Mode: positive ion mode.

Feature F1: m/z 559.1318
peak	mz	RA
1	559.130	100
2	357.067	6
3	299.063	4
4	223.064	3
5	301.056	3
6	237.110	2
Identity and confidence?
Likely siloxane background ion. This scan alone may not settle the call. tR 8.3 min.

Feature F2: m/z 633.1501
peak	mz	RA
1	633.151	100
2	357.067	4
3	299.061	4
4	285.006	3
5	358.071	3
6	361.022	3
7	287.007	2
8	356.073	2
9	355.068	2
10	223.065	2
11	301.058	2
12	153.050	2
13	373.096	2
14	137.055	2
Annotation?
Likely siloxane background ion. This scan alone may not settle the call. tR 8.8 min.

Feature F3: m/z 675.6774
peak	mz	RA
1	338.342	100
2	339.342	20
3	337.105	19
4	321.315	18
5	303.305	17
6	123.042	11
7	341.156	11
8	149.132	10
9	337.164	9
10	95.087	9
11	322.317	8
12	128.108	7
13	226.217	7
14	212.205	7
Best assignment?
The ion is C44H87N2O2+. This scan alone may not settle the call. tR 9.2 min.
Peak formulas, by exact mass: 149.132 C11H17+; 226.217 C14H28NO+; 303.305 C22H39+; 321.315 C22H41O+; 338.342 C22H44NO+

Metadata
Source: Homo sapiens
Mass spectrometer: maXis
Study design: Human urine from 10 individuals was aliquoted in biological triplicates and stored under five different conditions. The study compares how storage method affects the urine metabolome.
Sample: material: urine; treatment: storage in freezer for 3 months
Title: Urine Storage Study 5.16.22
MassIVE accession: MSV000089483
